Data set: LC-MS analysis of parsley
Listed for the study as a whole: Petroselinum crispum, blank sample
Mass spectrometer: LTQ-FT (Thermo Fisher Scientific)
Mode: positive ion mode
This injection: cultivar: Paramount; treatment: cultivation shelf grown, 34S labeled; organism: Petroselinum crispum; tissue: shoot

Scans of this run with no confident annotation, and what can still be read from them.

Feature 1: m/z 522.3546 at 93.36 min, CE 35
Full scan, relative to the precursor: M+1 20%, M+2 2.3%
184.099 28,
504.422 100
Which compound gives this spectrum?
Best ion formula, uncertain: C26H53NO7P+. This scan alone may not settle the call. Some main peaks are unassigned, so the spectrum may be mixed.

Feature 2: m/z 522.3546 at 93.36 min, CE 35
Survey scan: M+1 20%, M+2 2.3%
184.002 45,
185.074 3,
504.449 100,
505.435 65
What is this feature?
Best ion formula, uncertain: C26H53NO7P+. This scan alone may not settle the call. Some main peaks are unassigned, so the spectrum may be mixed.

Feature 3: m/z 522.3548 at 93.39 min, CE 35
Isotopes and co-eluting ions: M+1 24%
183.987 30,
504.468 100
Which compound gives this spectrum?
Best ion formula, uncertain: C26H53NO7P+. This scan alone may not settle the call. Some main peaks are unassigned, so the spectrum may be mixed.

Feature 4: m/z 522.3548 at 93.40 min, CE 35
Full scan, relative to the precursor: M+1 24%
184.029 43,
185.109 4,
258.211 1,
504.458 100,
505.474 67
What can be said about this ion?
Best ion formula, uncertain: C26H53NO7P+. This scan alone may not settle the call. Some main peaks are unassigned, so the spectrum may be mixed.

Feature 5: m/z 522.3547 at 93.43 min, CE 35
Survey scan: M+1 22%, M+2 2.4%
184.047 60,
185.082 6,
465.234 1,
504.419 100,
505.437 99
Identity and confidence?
Best ion formula, uncertain: C26H53NO7P+. Some main peaks are unassigned, so the spectrum may be mixed.

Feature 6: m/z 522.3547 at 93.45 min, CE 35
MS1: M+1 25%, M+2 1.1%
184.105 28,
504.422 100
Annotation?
Best ion formula, uncertain: C26H53NO7P+. This scan alone may not settle the call. Some main peaks are unassigned, so the spectrum may be mixed.

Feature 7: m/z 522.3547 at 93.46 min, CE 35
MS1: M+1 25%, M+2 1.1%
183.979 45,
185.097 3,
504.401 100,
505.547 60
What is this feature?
Best ion formula, uncertain: C26H53NO7P+. This scan alone may not settle the call. Some main peaks are unassigned, so the spectrum may be mixed.

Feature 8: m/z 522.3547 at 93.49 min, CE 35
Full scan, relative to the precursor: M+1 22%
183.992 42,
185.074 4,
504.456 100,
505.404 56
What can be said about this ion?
Best ion formula, uncertain: C26H53NO7P+. Some main peaks are unassigned, so the spectrum may be mixed.

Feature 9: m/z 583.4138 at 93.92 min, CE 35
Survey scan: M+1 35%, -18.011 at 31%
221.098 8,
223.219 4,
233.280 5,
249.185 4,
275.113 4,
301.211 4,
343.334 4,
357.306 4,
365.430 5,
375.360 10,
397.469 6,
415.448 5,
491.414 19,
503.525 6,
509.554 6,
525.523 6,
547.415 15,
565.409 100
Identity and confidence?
Best ion formula, uncertain: C40H55O3+. This ion alone may not settle the call.

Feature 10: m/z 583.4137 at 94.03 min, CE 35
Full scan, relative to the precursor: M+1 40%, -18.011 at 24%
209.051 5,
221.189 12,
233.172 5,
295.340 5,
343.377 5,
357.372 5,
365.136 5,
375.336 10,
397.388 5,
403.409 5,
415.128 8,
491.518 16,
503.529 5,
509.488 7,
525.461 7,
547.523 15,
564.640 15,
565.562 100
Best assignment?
Best ion formula, uncertain: C40H55O3+. This ion alone may not settle the call. Some main peaks are unassigned, so the spectrum may be mixed.

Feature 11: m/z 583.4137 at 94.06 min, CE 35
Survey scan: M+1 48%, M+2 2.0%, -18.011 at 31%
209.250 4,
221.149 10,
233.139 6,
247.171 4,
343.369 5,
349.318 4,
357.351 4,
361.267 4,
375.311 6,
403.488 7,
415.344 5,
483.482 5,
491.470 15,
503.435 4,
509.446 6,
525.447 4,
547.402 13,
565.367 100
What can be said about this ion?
Best ion formula, uncertain: C40H55O3+. This ion alone may not settle the call. Some main peaks are unassigned, so the spectrum may be mixed.

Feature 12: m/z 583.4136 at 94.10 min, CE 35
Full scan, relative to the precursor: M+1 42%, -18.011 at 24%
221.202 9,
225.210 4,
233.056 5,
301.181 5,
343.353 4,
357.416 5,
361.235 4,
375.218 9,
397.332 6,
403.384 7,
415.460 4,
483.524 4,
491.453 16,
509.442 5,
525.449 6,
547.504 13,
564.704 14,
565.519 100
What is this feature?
Best ion formula, uncertain: C40H55O3+. This ion alone may not settle the call. Some main peaks are unassigned, so the spectrum may be mixed.

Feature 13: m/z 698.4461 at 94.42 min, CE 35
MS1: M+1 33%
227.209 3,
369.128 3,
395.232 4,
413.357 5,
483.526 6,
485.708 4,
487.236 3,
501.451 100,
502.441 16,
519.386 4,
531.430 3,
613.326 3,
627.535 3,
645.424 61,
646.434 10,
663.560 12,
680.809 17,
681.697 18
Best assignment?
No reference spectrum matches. Ranked ion formulas (unconfirmed): C37H64NO11+, score 0.51.

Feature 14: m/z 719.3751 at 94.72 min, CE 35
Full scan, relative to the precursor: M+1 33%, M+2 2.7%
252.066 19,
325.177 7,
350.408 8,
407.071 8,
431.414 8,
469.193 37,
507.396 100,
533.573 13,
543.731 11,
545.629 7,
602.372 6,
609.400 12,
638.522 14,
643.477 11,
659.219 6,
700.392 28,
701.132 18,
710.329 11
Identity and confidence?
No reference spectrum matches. Ranked ion formulas (unconfirmed): C37H55N2O12+, score 0.12.

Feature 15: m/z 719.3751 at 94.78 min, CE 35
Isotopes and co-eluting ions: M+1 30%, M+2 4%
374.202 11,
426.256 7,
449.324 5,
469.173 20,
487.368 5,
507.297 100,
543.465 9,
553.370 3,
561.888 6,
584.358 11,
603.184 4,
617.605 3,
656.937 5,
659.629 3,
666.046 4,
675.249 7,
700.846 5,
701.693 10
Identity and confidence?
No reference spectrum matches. Ranked ion formulas (unconfirmed): C37H55N2O12+, score 0.21.

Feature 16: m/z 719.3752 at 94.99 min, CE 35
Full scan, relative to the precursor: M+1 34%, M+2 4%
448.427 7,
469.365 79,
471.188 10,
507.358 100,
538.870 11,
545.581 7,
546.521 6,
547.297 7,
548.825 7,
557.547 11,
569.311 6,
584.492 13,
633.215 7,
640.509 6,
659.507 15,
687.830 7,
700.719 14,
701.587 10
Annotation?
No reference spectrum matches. Ranked ion formulas (unconfirmed): C37H55N2O12+, score 0.13.

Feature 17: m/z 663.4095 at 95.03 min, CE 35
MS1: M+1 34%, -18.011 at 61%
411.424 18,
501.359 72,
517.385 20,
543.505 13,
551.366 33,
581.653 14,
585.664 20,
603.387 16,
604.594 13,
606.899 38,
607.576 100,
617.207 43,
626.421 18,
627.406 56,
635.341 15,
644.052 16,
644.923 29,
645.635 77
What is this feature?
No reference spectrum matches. No formula scored well. Neutral losses: C2H4O2 to 603.387, C6H10O5 to 501.359.

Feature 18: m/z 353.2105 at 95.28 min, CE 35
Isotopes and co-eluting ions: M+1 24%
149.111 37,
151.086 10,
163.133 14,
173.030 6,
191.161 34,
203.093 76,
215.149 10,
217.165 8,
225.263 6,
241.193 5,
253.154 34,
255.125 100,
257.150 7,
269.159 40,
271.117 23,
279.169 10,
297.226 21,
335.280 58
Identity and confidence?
Best ion formula, uncertain: C23H29O3+. This ion alone may not settle the call. Some main peaks are unassigned, so the spectrum may be mixed.

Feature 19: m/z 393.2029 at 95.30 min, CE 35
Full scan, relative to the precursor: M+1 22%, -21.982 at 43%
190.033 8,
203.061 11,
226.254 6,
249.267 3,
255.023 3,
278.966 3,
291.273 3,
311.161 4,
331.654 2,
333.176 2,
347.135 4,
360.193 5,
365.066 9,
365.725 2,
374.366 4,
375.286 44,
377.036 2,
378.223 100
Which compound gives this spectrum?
Best ion formula, uncertain: C23H30NaO4+. This ion alone may not settle the call. Some main peaks are unassigned, so the spectrum may be mixed.

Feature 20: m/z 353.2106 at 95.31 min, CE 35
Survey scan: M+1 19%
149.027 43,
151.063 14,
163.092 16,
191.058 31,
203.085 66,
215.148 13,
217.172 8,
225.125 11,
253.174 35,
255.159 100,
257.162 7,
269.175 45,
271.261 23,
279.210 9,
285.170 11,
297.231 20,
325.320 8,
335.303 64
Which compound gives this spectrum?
Best ion formula, uncertain: C23H29O3+. This ion alone may not settle the call. Some main peaks are unassigned, so the spectrum may be mixed.

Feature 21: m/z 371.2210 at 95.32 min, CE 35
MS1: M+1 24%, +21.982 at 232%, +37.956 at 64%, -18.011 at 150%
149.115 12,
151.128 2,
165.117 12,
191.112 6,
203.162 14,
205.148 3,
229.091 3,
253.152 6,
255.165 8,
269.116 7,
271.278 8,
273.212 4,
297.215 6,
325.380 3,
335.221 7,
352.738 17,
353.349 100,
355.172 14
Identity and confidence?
Best ion formula, uncertain: C23H31O4+. This scan alone may not settle the call. Some main peaks are unassigned, so the spectrum may be mixed.

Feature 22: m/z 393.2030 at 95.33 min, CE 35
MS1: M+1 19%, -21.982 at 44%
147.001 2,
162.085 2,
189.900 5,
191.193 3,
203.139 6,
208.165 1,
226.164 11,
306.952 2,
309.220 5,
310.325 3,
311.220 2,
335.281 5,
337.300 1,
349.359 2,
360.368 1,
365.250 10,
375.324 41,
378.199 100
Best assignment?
Best ion formula, uncertain: C23H30NaO4+. This ion alone may not settle the call. Some main peaks are unassigned, so the spectrum may be mixed.

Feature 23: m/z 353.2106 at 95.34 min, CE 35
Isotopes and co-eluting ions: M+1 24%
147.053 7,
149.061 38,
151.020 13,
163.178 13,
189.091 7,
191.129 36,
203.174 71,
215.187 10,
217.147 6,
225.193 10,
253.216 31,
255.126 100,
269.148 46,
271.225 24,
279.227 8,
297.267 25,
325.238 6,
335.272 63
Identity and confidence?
Best ion formula, uncertain: C23H29O3+. This ion alone may not settle the call. Some main peaks are unassigned, so the spectrum may be mixed.

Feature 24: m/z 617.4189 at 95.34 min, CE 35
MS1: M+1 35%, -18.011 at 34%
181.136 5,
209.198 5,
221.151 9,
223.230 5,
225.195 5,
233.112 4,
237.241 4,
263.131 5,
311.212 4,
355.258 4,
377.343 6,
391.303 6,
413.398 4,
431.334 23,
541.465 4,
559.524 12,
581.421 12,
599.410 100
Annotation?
Best ion formula, uncertain: C40H57O5+.
Annotated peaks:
- 377.343 C25H45O2+
- 599.410 C40H55O4+

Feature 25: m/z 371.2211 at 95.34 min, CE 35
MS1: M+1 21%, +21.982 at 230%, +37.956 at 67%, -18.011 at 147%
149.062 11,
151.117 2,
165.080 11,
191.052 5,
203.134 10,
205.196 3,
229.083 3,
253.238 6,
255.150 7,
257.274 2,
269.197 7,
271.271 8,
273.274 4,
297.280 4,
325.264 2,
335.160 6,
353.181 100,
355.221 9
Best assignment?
Best ion formula, uncertain: C23H31O4+. This scan alone may not settle the call. Some main peaks are unassigned, so the spectrum may be mixed.
